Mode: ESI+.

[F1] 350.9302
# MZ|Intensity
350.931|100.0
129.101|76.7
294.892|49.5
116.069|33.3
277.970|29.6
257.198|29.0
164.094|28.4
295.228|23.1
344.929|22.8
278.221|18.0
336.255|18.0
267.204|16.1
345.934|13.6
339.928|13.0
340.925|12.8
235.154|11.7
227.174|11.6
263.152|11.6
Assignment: By mass alone: 116.069 C5H10NO2+. No confident formula. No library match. Observed at 5.9 min.

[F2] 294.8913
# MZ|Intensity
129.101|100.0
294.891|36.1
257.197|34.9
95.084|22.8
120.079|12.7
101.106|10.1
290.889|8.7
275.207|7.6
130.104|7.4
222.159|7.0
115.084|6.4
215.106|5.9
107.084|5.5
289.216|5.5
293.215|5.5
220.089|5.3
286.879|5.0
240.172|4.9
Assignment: No confident formula. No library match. Observed at 6.0 min.

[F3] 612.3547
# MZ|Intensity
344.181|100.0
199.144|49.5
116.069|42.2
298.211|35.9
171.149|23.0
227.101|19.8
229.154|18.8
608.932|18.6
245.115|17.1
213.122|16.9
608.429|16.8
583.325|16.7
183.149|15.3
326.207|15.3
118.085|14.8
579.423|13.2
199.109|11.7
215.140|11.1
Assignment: By mass alone: 118.085 C5H12NO2+, 116.069 C5H10NO2+. No confident formula. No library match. Observed at 6.4 min.

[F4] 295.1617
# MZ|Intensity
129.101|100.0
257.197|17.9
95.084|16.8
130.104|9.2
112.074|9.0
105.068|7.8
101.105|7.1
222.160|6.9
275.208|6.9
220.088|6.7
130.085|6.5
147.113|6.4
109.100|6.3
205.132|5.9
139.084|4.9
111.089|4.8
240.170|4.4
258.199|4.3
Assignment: C13H24N2NaO4+; most likely C13H24N2O4 as [M+Na]+. No structure assigned. A better scan would help confirm this. (p = 0.89). Observed at 6.5 min.
Ranked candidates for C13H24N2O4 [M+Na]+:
  CC(C)CCCCCC(=O)NC(CC(N)=O)C(=O)O (in silico) (0.09)
  Asn-C9:0, CCCCCCCCC(=O)NC(CC(N)=O)C(=O)O (in silico) (0.04)
  not listed (0.87)
Annotated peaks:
  101.105 C5H13N2+
  109.100 C8H13+
  112.074 C6H10NO+
  130.085 C6H12NO2+
  205.132 C12H17N2O+ (loss of CH7NaO3)

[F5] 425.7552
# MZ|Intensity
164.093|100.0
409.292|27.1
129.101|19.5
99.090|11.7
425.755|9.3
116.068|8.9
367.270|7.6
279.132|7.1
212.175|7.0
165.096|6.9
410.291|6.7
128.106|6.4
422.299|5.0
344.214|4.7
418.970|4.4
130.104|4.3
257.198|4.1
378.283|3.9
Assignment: By mass alone: 116.068 C5H10NO2+, 99.090 C5H11N2+. No confident formula. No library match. Observed at 6.7 min.

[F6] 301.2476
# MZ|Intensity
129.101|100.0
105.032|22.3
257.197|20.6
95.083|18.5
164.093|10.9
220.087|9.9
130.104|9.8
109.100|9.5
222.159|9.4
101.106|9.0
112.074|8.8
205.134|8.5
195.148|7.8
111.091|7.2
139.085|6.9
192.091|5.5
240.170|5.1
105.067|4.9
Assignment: Best ion formula, uncertain: C16H33N2O3+. A better scan would help confirm this. (p = 0.76). Observed at 6.8 min.
Ranked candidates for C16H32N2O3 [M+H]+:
  C10:0 N-Acyl Lysine, CCCCCCCCCC(=O)NCCCCC(N)C(=O)O (0.06)
  Lys-C10:0, CCCCCCCCCC(=O)NC(CCCCN)C(=O)O (0.06)
  not listed (0.88)
Annotated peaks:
  95.083 C7H11+
  101.106 C5H13N2+
  105.032 C7H5O+
  105.067 C8H9+
  109.100 C8H13+
  111.091 C6H11N2+
  112.074 C6H10NO+
  139.085 C7H11N2O+

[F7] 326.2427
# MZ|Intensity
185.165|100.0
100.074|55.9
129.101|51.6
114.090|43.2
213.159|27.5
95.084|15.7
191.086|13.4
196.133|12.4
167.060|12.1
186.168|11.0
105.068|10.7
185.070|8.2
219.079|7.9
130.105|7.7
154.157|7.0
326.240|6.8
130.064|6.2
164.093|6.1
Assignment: By mass alone: 154.157 C10H20N+. Ranked ion formulas (unconfirmed): C17H32N3O3+ (score 0.26, explains 78%). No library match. Observed at 7.3 min.

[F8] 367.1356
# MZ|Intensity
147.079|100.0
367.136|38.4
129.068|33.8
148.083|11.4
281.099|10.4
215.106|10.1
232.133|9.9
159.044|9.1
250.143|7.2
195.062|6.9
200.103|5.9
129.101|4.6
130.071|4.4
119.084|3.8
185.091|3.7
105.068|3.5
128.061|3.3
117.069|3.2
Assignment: C16H24NaO8+; most likely C16H24O8 as [M+Na]+. No structure assigned. A better scan would help confirm this. (p = 0.74). Observed at 7.3 min.
Ranked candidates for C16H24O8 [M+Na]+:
  CC1CC(=O)OC(C)CC(=O)OC(C)CC(=O)OC(C)CC(=O)O1 (0.36)
  CCC1OC(=O)C(CC)OC(=O)C(CC)OC(=O)C(CC)OC1=O (0.04)
  not listed (0.60)
Annotated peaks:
  129.068 C10H9+
  147.079 C10H11O+
  159.044 C10H7O2+
  215.106 C14H15O2+
  367.136 precursor

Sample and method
Sample origin: Xenorhabdus
Mass spectrometer: impact
Preparation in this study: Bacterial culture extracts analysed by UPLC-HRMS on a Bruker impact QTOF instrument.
Project: Xenorhabdus Photorhabdus GoetheUni
Keywords: Xenorhabdus, Photorhabus
